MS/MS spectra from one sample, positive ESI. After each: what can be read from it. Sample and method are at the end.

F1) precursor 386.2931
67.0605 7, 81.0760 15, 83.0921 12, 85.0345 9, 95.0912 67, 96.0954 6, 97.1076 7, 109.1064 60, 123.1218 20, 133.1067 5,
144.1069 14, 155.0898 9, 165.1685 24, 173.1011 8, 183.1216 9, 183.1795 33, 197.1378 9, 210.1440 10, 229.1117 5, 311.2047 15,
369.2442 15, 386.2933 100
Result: Ion formula probably C21H40NO5+. This scan alone may not settle the call. Some main peaks are unassigned, so the spectrum may be mixed. Elutes at 5.5 min.

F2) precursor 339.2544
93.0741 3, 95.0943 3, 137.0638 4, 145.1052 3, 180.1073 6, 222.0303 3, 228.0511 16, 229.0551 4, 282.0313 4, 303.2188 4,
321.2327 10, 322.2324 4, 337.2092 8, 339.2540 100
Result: Ion formula C18H36NaO4+; adduct and structure open. This ion alone may not settle the call. Elutes at 5.6 min.

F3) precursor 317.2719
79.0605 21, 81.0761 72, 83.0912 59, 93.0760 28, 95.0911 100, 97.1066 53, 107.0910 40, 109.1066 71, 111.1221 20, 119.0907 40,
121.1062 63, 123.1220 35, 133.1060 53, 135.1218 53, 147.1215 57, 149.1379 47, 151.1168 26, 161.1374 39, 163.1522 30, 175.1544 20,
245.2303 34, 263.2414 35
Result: C18H37O4+; most likely C18H36O4 as [M+H]+. No structure assigned. Some main peaks are unassigned, so the spectrum may be mixed. Elutes at 5.6 min.

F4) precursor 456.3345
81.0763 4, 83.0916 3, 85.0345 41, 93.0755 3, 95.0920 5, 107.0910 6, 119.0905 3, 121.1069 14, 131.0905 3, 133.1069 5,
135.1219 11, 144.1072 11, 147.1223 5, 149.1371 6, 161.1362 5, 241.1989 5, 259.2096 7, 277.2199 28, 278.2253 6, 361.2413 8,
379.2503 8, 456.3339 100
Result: Ion formula probably C25H46NO6+. Elutes at 5.6 min.

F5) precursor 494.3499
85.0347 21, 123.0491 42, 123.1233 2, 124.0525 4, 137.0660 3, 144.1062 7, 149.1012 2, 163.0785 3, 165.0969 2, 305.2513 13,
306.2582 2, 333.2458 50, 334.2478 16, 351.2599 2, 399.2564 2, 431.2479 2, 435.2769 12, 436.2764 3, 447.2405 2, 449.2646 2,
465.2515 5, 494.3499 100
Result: Ion formula probably C28H48NO6+. This scan alone may not settle the call. Elutes at 5.7 min.

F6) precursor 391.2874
85.0347 19, 95.0900 7, 119.0905 7, 133.1048 12, 145.1058 8, 147.1219 13, 149.1370 7, 157.1065 9, 159.1217 18, 161.1365 15,
173.1373 7, 213.1682 10, 215.1875 7, 292.2043 9, 293.1925 8 [C21H25O+ (loss of C3H14O3)], 302.1899 8, 309.2590 7 [C23H33+ (loss of CH6O4)], 353.2048 10, 355.2654 42 [C24H35O2+ (loss of 2 H2O)], 371.2117 10,
376.2619 100, 377.2670 20
Result: Ion formula C24H39O4+; adduct and structure open. Class: Steroids and steroid derivatives. This scan alone may not settle the call. Elutes at 5.7 min.
Ranked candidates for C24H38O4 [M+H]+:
- 7alpha-hydroxy-3-oxo-5beta-cholan-24-oate, CC(CCC(=O)O)C1CCC2C3C(O)CC4CC(=O)CCC4(C)C3CCC12C 0.10
- 12alpha-hydroxy-3-oxo-5beta-cholan-24-oate, CC(CCC(=O)O)C1CCC2C3CCC4CC(=O)CCC4(C)C3CC(O)C12C 0.05
- 3a,7k-chenodeoxy-cholic-acid, CC(CCC(=O)O)C1CCC2C3C(=O)CC4CC(O)CCC4(C)C3CCC12C 0.03
- not listed 0.82

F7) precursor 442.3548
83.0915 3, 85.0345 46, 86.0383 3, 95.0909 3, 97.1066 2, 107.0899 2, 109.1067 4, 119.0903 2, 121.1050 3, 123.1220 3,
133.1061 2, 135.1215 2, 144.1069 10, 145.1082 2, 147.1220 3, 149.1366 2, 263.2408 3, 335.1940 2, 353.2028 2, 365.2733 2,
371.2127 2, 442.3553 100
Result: Ion formula probably C25H48NO5+. Elutes at 5.7 min.

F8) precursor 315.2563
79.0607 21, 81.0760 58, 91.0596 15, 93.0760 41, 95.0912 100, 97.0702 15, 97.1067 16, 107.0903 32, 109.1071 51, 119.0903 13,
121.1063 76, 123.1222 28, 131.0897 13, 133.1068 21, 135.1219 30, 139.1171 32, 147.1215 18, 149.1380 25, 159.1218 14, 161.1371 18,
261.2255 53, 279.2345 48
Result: C18H35O4+; most likely C18H34O4 as [M+H]+. No structure assigned. Some main peaks are unassigned, so the spectrum may be mixed. Elutes at 5.7 min.

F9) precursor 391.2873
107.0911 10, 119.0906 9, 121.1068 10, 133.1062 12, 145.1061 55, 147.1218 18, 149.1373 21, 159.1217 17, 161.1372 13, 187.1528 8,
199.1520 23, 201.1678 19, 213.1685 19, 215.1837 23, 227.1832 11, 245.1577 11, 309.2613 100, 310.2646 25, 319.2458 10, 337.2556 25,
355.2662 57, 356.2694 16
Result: Ion formula C24H39O4+; adduct and structure open. This scan alone may not settle the call. Some main peaks are unassigned, so the spectrum may be mixed. Elutes at 5.8 min.

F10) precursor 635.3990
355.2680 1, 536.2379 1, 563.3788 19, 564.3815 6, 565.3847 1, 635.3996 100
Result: C30H60NaO12+; most likely C30H60O12 as [M+Na]+. No structure assigned. This ion alone may not settle the call. Elutes at 5.8 min.

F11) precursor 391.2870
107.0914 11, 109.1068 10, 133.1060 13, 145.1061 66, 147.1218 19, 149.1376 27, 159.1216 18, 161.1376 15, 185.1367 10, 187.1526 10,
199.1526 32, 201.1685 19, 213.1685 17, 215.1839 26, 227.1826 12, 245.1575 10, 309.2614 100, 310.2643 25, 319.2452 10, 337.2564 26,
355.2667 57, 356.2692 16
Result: Ion formula C24H39O4+; adduct and structure open. This scan alone may not settle the call. Some main peaks are unassigned, so the spectrum may be mixed. Elutes at 5.8 min.

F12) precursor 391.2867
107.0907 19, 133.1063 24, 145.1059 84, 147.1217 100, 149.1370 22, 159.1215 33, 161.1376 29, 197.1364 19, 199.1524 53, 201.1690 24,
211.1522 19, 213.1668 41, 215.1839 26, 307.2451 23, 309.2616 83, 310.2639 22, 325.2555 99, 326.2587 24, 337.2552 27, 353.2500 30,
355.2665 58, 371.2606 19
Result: Ion formula C24H39O4+; adduct and structure open. This scan alone may not settle the call. Some main peaks are unassigned, so the spectrum may be mixed. Elutes at 5.9 min.

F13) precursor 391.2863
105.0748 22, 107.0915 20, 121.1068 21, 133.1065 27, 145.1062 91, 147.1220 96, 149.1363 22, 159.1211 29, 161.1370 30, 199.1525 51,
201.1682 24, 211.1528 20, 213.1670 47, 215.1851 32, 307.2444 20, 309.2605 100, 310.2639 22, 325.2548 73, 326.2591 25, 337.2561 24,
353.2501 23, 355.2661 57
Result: Ion formula C24H39O4+; adduct and structure open. This scan alone may not settle the call. Some main peaks are unassigned, so the spectrum may be mixed. Elutes at 5.9 min.

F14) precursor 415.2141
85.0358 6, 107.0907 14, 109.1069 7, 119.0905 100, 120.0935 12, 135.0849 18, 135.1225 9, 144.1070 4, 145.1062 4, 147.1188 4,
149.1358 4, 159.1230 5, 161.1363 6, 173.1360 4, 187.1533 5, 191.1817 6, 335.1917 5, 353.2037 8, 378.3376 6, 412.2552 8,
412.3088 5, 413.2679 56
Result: Ion formula probably C24H31O6+. Elutes at 5.9 min.

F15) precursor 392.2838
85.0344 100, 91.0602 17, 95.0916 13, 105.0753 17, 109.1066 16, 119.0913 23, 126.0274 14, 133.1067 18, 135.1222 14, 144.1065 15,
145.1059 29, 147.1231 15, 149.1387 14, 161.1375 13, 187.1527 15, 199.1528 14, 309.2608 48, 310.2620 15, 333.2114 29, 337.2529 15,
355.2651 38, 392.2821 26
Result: Ion formula probably C23H38NO4+. This scan alone may not settle the call. Some main peaks are unassigned, so the spectrum may be mixed. Elutes at 6.0 min.

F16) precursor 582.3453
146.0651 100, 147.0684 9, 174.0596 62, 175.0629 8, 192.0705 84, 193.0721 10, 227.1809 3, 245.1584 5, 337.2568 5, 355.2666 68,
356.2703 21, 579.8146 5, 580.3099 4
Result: Ion formula C34H48NO7+; adduct and structure open. This scan alone may not settle the call. Elutes at 6.3 min.

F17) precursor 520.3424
125.0047 6, 184.0777 100 [C12H10NO+], 185.0812 7, 431.2502 4, 449.2603 12, 467.2703 4, 483.3078 8, 483.8060 3
Result: C26H51NO7P+; most likely C26H50NO7P as [M+H]+. No structure assigned. Class: Glycerophospholipids. Elutes at 6.4 min.

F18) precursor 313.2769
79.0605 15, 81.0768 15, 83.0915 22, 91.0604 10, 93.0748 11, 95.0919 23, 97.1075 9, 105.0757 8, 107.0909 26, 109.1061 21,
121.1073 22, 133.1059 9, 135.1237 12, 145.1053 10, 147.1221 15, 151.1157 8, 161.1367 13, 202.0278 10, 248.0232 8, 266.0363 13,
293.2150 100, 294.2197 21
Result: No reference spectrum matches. No formula scored well. Elutes at 6.4 min.

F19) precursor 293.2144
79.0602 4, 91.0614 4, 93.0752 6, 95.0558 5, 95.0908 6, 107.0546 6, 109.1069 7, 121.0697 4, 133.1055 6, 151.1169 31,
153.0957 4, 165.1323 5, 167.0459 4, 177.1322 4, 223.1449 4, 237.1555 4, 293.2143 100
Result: Ion formula probably C18H29O3+. This scan alone may not settle the call. Elutes at 6.4 min.

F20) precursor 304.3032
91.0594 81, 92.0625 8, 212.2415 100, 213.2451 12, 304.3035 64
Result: Ion formula probably C21H38N+. This scan alone may not settle the call. Some main peaks are unassigned, so the spectrum may be mixed. Elutes at 6.5 min.

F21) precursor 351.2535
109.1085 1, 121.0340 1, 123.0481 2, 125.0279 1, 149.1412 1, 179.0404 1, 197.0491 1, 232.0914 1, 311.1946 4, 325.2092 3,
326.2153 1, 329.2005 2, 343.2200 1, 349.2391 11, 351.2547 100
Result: Ion formula C19H36NaO4+; adduct and structure open. This ion alone may not settle the call. Elutes at 6.6 min.

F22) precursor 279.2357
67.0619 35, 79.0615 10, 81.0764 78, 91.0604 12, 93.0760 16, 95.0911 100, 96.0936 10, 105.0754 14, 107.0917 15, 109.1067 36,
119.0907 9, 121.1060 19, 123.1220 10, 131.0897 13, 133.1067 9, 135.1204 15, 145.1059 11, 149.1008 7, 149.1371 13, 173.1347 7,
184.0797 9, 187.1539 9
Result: Ion formula C18H31O2+; adduct and structure open. Some main peaks are unassigned, so the spectrum may be mixed. Elutes at 6.7 min.

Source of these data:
Source: Mus musculus
Acquired on: impact
Study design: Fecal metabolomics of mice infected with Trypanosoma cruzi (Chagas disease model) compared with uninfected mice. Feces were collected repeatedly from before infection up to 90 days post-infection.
Sample metadata: extract: 50% methanol; treatment: Trypanosoma cruzi infection (CL+Luc); time: day 17 post-infection; material: feces; health: Chagas disease (infected); latitude and longitude as deposited: 32.84 N, 117.26 W; method: LC-MS C18 positive ESI, maXis Impact; infection phase: post
MassIVE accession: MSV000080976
